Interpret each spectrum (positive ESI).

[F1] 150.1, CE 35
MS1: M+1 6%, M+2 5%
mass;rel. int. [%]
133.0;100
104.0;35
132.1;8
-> Ion formula probably C5H12NO2S+. This spectrum alone may not be enough to confirm it. Retention time: 9.0 min.

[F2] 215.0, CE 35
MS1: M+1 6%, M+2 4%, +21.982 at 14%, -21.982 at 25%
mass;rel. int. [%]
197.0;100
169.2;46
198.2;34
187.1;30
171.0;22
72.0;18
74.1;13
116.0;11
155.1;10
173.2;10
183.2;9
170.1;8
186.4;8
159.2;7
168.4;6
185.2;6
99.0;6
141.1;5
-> Ion formula probably C6H8NaO7+. This spectrum alone may not be enough to confirm it. Retention time: 9.0 min.

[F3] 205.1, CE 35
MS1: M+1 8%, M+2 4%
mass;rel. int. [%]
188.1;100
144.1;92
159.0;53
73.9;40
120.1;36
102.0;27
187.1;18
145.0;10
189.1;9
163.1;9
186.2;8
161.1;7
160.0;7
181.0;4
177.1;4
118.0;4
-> Ion formula probably C7H13N2O5+. This spectrum alone may not be enough to confirm it. Retention time: 9.0 min.

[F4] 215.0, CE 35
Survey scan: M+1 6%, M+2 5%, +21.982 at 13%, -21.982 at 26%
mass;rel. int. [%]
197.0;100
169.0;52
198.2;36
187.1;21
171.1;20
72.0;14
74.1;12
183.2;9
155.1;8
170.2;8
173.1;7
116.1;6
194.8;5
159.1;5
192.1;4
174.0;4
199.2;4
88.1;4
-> Ion formula probably C6H8NaO7+. This spectrum alone may not be enough to confirm it. Retention time: 9.1 min.

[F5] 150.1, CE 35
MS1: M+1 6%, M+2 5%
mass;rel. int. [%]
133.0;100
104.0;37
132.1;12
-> Ion formula probably C5H12NO2S+. This spectrum alone may not be enough to confirm it. Retention time: 9.1 min.

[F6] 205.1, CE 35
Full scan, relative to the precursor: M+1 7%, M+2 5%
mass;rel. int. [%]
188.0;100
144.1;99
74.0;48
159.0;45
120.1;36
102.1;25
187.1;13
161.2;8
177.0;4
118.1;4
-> Ion formula probably C7H13N2O5+. This spectrum alone may not be enough to confirm it. Retention time: 9.1 min.

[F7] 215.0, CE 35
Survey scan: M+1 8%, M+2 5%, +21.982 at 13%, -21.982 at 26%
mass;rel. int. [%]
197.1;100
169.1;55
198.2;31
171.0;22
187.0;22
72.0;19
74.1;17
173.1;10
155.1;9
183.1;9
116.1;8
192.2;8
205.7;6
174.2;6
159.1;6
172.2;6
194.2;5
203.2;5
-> Ion formula probably C6H8NaO7+. This spectrum alone may not be enough to confirm it. Retention time: 9.1 min.

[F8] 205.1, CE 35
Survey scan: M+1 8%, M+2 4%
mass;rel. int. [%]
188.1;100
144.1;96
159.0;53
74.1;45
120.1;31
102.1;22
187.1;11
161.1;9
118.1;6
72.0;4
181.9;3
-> Ion formula probably C7H13N2O5+. This spectrum alone may not be enough to confirm it. Retention time: 9.1 min.

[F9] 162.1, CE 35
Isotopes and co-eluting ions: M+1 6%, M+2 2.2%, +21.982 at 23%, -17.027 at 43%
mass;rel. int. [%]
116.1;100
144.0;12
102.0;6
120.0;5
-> Ion formula probably C6H12NO4+. This spectrum alone may not be enough to confirm it. Retention time: 9.1 min.

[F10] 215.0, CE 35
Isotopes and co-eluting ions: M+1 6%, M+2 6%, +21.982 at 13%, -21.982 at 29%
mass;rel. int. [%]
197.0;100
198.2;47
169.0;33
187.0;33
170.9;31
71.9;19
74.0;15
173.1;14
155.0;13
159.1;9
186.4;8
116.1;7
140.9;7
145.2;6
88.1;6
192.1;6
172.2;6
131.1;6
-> Ion formula probably C6H8NaO7+. This spectrum alone may not be enough to confirm it. Retention time: 9.1 min.

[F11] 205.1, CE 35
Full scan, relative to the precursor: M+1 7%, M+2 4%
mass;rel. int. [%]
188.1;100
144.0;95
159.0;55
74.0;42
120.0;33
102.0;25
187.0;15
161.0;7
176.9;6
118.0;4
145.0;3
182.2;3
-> Ion formula probably C7H13N2O5+. This spectrum alone may not be enough to confirm it. Retention time: 9.1 min.

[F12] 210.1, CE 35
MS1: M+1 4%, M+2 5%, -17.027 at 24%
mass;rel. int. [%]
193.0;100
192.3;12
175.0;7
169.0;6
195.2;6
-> Ion formula probably C6H12NO7+. This spectrum alone may not be enough to confirm it. Retention time: 9.2 min.

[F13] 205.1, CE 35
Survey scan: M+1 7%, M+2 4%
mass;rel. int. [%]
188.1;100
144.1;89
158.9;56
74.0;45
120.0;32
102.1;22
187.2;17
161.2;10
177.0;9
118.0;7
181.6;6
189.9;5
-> Ion formula probably C7H13N2O5+. This spectrum alone may not be enough to confirm it. Retention time: 9.2 min.

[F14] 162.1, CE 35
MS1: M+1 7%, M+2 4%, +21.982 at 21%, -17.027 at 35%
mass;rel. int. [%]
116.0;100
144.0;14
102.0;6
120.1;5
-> Ion formula probably C6H12NO4+. This spectrum alone may not be enough to confirm it. Retention time: 9.2 min.

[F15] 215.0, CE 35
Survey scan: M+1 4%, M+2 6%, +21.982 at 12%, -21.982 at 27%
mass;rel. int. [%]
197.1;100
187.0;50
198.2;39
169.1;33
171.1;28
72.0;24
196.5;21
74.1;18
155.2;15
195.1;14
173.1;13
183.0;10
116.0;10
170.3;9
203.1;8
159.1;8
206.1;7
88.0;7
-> Ion formula probably C6H8NaO7+. This spectrum alone may not be enough to confirm it. Retention time: 9.2 min.

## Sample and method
Listed for the study as a whole: Medicago truncatula, blank sample
Instrument: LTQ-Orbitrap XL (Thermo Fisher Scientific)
Sample: treatment: 18O-labeled; cultivar: Jemalong A17; tissue: shoot; organism: Medicago truncatula
Study: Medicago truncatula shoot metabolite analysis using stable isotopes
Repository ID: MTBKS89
